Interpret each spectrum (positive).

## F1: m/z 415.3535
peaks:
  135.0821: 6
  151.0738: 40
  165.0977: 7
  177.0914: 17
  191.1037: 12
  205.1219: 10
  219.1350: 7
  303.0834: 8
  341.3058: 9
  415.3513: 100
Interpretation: No annotation. tR 5.1 min.

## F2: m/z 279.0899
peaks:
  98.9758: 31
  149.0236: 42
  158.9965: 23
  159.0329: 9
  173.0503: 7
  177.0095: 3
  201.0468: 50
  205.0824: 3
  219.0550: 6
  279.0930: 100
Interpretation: [M+H]+ of C18H15OP: Triphenylphosphine oxide, O=P(c1ccccc1)(c1ccccc1)c1ccccc1, or an isomer much like it. tR 5.2 min.

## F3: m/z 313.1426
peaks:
  59.0603: 3
  91.0557: 60
  149.0230: 100  # C8H5O3+
  150.8990: 6
  180.9812: 5
  205.0864: 17  # C12H13O3+
  296.1888: 17
  313.1439: 54  # C19H21O4+ (precursor)
Interpretation: Likely Benzyl butyl phthalate, CCCCOC(=O)c1ccccc1C(=O)OCc1ccccc1 or a close isomer (C19H20O4, [M+H]+). This scan alone may not settle the call. (p = 0.84). tR 5.2 min.
Ranked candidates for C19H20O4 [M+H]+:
0.84 Benzyl butyl phthalate, CCCCOC(=O)c1ccccc1C(=O)OCc1ccccc1
0.16 none of these

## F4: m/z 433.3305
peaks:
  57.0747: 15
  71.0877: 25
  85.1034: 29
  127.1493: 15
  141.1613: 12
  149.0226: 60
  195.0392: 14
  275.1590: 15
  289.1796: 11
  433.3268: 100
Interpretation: Fragments with one fitting formula: 127.1493 C9H19+. tR 5.2 min.

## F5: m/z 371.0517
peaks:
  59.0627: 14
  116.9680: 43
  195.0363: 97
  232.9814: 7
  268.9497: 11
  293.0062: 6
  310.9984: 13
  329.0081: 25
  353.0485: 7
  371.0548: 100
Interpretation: Likely metal adduct ion. This scan alone may not settle the call. (p = 0.74). tR 5.2 min.

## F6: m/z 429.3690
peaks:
  59.0630: 9
  137.0968: 3
  165.0918: 100  # C10H13O2+
  195.0305: 3
  195.0388: 9
  205.1194: 10
  268.2648: 6
  371.0549: 19
  383.3325: 3
  429.3715: 67  # C29H49O2+ (precursor)
Interpretation: Best ion formula, uncertain: C29H49O2+. This scan alone may not settle the call. (p = 0.89). tR 5.2 min.

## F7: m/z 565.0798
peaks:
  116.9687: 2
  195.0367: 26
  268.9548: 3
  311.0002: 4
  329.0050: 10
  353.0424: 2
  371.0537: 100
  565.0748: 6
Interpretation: Tentative formulas, best first: C16H27N2O16P2+ 0.20. tR 5.2 min.

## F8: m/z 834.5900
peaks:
  236.2377: 24  # C16H30N+
  254.2480: 3
  264.2690: 4
  474.4636: 10
  492.4770: 91  # C32H62NO2+
  510.4876: 14  # C32H64NO3+
  654.5286: 4  # C38H72NO7+
  774.5074: 8
  816.5753: 100
  834.5918: 84  # C44H84NO13+ (precursor)
Interpretation: Composition C44H84NO13+; not identified further. Class: Sphingolipids. (p = 0.99). tR 5.3 min.

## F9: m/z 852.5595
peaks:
  575.5017: 100  # C37H67O4+
  835.5351: 12  # C43H80O13P+
  852.5551: 12  # C43H83NO13P+ (precursor)
Interpretation: A weak lead: PI 34:2, C43H79O13P, [M+NH4]+. (p = 0.53). tR 5.3 min.

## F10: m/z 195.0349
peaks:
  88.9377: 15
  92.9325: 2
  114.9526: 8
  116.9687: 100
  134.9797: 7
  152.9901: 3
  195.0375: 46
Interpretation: Likely inorganic or metal-containing ion. (p = 0.80). tR 5.3 min.

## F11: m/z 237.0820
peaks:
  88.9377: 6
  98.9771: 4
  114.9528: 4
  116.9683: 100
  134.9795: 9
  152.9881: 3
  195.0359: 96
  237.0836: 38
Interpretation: Reads as calcium adduct ion (CaC8H21O3S+). (p = 0.93). tR 5.4 min.

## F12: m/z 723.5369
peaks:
  540.4727: 22
  664.4651: 32  # C36H68NNaO6P+
  723.5386: 100  # C39H77N2NaO6P+ (precursor)
Interpretation: A weak lead: SM 34:2;O2, C39H77N2O6P, [M+Na]+. (p = 0.55). tR 5.4 min.

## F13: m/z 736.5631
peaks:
  184.0750: 28  # C12H10NO+
  678.5051: 100  # C42H65N5NaO+
  719.5341: 5  # C44H68N6NaO+
  736.5662: 17  # C44H71N7NaO+ (precursor)
Interpretation: Best ion formula, uncertain: C44H71N7NaO+. This scan alone may not settle the call. (p = 0.71). tR 5.4 min.

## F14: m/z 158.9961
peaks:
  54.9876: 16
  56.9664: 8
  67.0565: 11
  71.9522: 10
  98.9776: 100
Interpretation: Likely inorganic or metal-containing ion. (p = 0.80). tR 5.6 min.

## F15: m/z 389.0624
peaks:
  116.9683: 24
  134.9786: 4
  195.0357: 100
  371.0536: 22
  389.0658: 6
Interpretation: Possibly a dimer of the ion at 195.0357. Losses from the precursor: H2O to 371.0536. tR 5.6 min.

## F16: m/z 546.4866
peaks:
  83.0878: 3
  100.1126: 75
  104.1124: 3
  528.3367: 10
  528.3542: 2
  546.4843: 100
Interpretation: Fragments with one fitting formula: 100.1126 C6H14N+. Tentative formulas, best first: C35H64NO3+ 0.52. The first would be C35H63NO3 as [M+H]+. tR 5.6 min.

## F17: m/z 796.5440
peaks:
  184.0722: 2  # C9H12O4+•
  465.2394: 1  # C23H39NaO6P+
  528.4823: 2
  613.4808: 7
  652.4722: 6
  711.5366: 15
  737.4707: 11  # C39H71NaO9P+
  790.5261: 1
  793.9735: 1
  796.5446: 100  # C42H80NNaO9P+ (precursor)
Interpretation: Composition C42H80NNaO9P+; not identified further. Class: Glycerophospholipids. (p = 0.96). tR 5.6 min.

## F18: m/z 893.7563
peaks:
  165.0913: 10  # C10H13O2+
  166.0935: 8
  429.3724: 100  # C29H49O2+
  430.3729: 11
  447.3952: 6
  615.5134: 10
  616.5272: 18
  652.4634: 3
  753.5164: 5
  876.5475: 19
Interpretation: Best ion formula, uncertain: C58H101O6+. This scan alone may not settle the call. (p = 0.74). tR 5.6 min.

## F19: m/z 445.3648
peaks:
  139.0754: 10  # C8H11O2+
  165.0912: 4  # C10H13O2+
  289.2893: 8  # C21H37+
  307.2988: 9  # C21H39O+
  375.2964: 3
  399.3682: 4
  417.3746: 9  # C28H49O2+
  427.3535: 12
  428.3656: 17  # C29H48O2+•
  445.3657: 100  # C29H49O3+ (precursor)
Interpretation: Best ion formula, uncertain: C29H49O3+. (p = 0.75). tR 5.7 min.
Ranked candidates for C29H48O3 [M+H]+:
0.07 Cc1c(C)c2c(c(C)c1O)CC(=O)C(C)(CCCC(C)CCCC(C)CCCC(C)C)O2
0.06 Cc1c(C)c2c(c(C=O)c1O)CCC(C)(CCCC(C)CCCC(C)CCCC(C)C)O2
0.04 Cc1c(C)c2c(c(C)c1O)C(=O)CC(C)(CCCC(C)CCCC(C)CCCC(C)C)O2
0.83 none of these

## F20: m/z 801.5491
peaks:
  203.1428: 3
  219.1743: 100  # C15H23O+
  728.4624: 3
  784.5226: 18  # C48H70N3O6+
  801.5490: 68  # C48H73N4O6+ (precursor)
Interpretation: Tentatively Irganox 3114, CC(C)(C)c1cc(Cn2c(=O)n(Cc3cc(C(C)(C)C)c(O)c(C(C)(C)C)c3)c(=O)n(Cc3cc(C(C)(C)C)c(O)c(C(C)(C)C)c3)c2=O)cc(C(C)(C)C)c1O (C48H69N3O6, [M+NH4]+). (p = 0.65). tR 5.7 min.
Ranked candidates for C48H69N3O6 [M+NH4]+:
0.65 Irganox 3114, CC(C)(C)c1cc(Cn2c(=O)n(Cc3cc(C(C)(C)C)c(O)c(C(C)(C)C)c3)c(=O)n(Cc3cc(C(C)(C)C)c(O)c(C(C)(C)C)c3)c2=O)cc(C(C)(C)C)c1O
0.35 none of these

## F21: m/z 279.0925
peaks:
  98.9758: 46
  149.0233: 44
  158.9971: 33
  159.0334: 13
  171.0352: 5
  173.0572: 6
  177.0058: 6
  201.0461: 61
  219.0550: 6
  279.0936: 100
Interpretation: [M+H]+ of C18H15OP: Triphenylphosphine oxide, O=P(c1ccccc1)(c1ccccc1)c1ccccc1, or an isomer much like it. tR 5.7 min.

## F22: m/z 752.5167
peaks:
  146.9823: 2  # C2H5NaO4P+
  184.0698: 1
  450.2930: 1  # C20H46NNaO6P+
  465.2366: 1  # C23H39NaO6P+
  547.4717: 3
  569.4514: 13
  693.4413: 14
  750.1115: 1
  752.5168: 100  # C40H76NNaO8P+ (precursor)
Interpretation: Composition C40H76NNaO8P+; not identified further. Class: Glycerophospholipids. (p = 0.99). tR 5.7 min.

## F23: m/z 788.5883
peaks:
  184.0730: 16
  730.5347: 100  # C40H77NO8P+
  788.5845: 20  # C42H83N3O8P+ (precursor)
Interpretation: Best ion formula, uncertain: C42H83N3O8P+. (p = 0.58). tR 5.7 min.
Ranked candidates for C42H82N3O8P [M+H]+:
0.14 CCCCCCCCCCCCCCCC(=O)OCC(COP(=O)([O-])OCC[N+](C)(C)C)OC(=O)CCCCCCCCCCCCC1(CCCC)N=N1
0.05 CCCCCCCCCCCCCCCCCC(=O)OCC(COP(=O)([O-])OCC[N+](C)(C)C)OC(=O)CCCCCCCCCCC1(CCCC)N=N1
0.03 CCCCCCCCCCCCCCCCCC(=O)OCC(COP(=O)([O-])OCC[N+](C)(C)C)OC(=O)CCCCC1(CCCCCCCCCC)N=N1
0.78 none of these

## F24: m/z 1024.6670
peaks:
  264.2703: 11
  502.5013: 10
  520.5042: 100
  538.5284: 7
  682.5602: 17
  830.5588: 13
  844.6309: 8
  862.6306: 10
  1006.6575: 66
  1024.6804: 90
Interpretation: Composition C52H98NO18+; not identified further. tR 5.8 min.

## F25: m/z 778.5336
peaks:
  146.9823: 1  # C2H5NaO4P+
  184.0735: 1
  573.4882: 3
  595.4686: 12
  719.4632: 13  # C39H69NaO8P+
  720.5408: 1
  778.5338: 100  # C42H78NNaO8P+ (precursor)
Interpretation: Best ion formula, uncertain: C42H78NNaO8P+. Class: Glycerophospholipids. (p = 0.51). tR 5.9 min.

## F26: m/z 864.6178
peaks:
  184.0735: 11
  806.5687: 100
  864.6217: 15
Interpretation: Best ion formula, uncertain: C46H88NO13+. What was isolated is the M+2 isotope of that ion. tR 6.0 min.

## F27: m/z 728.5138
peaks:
  146.9808: 2
  184.0720: 1
  523.4721: 5
  545.4540: 10
  669.4442: 19  # C35H67NaO8P+
  728.5191: 100  # C38H76NNaO8P+ (precursor)
Interpretation: Likely formula C38H76NO8P ([M+Na]+, ion C38H76NNaO8P+). Class: Glycerophospholipids. (p = 0.75). tR 6.1 min.

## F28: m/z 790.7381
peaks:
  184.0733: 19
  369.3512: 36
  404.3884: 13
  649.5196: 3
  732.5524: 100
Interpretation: Best ion formula, uncertain: C54H96NO2+. Much of the strong signal is not assigned to this ion. tR 6.1 min.

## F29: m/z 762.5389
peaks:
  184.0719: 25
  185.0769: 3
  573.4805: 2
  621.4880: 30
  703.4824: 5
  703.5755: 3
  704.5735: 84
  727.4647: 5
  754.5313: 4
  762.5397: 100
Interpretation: Best ion formula, uncertain: C42H78NNaO7P+. This ion alone may not settle the call. tR 6.2 min.

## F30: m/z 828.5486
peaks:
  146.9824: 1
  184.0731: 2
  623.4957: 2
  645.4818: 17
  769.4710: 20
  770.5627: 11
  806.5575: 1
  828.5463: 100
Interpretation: Composition C46H80NNaO8P+; not identified further. Class: Glycerophospholipids. (p = 0.92). tR 6.2 min.

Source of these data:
Species: Homo sapiens
Run details: clinical group: bipolar disorder (type I); method: positive mode QTOF; material: fasted plasma
Dataset: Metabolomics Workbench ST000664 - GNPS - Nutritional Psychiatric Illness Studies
